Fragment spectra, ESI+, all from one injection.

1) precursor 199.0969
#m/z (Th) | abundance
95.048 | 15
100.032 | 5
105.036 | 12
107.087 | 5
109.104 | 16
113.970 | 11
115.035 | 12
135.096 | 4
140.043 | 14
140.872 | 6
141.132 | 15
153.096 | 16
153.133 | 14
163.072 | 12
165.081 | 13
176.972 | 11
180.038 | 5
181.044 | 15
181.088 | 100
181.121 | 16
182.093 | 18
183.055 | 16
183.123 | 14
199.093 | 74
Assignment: Precursor loses H2O to 181.088. Tentative formulas, best first: C10H15O4+ (score 0.44, explains 26%). It comes off at 131 s.

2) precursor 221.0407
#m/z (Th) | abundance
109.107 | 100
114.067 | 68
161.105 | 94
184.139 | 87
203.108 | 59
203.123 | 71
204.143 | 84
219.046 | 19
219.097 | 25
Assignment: Ion formula probably C9H10NaO5+. This ion alone may not settle the call. It comes off at 139 s.

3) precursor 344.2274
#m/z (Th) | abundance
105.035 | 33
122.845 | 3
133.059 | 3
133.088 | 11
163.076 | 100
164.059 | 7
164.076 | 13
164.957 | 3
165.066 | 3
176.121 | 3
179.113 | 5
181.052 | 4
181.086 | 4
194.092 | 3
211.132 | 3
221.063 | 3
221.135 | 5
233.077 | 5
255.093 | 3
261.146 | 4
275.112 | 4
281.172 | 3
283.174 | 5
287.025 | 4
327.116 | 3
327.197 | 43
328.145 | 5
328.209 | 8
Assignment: [M+NH4]+ of C14H30O8, probably heptaethylene glycol, OCCOCCOCCOCCOCCOCCOCCO. This scan alone may not settle the call. Confidence 0.86. It comes off at 138 s.
Assigned peaks: 105.035 = C7H5O+; 133.088 = C6H13O3+; 163.076 = C10H11O2+; 181.086 = C10H13O3+; 283.174 = C12H27O7+
Possible structures for C14H30O8 [M+NH4]+ (probability): heptaethylene glycol, OCCOCCOCCOCCOCCOCCOCCO: 0.86; none of these: 0.14

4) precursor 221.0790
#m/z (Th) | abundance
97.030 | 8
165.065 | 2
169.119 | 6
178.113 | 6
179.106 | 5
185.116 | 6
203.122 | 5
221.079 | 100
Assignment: Ion formula probably C10H14NaO4+. This ion alone may not settle the call. It comes off at 133 s.

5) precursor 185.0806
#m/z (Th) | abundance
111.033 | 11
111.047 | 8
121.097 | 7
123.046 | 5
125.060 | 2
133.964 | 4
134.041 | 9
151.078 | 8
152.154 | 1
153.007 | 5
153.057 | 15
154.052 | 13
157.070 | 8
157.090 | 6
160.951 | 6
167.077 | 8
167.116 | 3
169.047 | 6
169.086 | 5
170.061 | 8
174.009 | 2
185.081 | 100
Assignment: Ion formula C9H13O4+; adduct and structure open. This scan alone may not settle the call. It comes off at 134 s.

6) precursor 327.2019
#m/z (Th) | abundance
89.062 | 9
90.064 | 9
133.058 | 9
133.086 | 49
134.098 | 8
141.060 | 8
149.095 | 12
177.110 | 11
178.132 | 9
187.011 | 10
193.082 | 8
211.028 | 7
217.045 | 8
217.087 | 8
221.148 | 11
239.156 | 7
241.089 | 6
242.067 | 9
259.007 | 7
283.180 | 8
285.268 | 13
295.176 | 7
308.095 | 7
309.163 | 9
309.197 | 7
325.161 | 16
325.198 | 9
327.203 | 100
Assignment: Tentatively heptaethylene glycol, OCCOCCOCCOCCOCCOCCOCCO (C14H30O8, [M+H]+). It comes off at 137 s.

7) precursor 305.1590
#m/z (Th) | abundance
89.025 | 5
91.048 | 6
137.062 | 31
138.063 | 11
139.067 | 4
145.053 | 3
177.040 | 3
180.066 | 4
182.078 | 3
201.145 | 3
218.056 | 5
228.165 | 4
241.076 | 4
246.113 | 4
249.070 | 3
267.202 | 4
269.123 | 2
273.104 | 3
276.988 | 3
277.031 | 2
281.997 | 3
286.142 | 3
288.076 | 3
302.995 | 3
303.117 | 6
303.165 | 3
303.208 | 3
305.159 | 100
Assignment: Ion formula probably C12H26NaO7+. This ion alone may not settle the call. It comes off at 128 s.

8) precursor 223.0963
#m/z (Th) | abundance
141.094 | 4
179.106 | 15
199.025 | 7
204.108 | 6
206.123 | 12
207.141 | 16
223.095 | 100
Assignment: Ion formula probably C12H15O4+. This scan alone may not settle the call. It comes off at 129 s.

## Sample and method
Species: Homo sapiens
Acquired on: maXis
Study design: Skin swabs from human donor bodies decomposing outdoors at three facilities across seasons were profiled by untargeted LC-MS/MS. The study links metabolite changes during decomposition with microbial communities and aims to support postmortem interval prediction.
Run details: extract: 80% methanol; material: skin swab; clinical group: deceased; method: reverse phase C18, positive ESI, maXis II; treatment: decomposition of donor body outdoors
Study: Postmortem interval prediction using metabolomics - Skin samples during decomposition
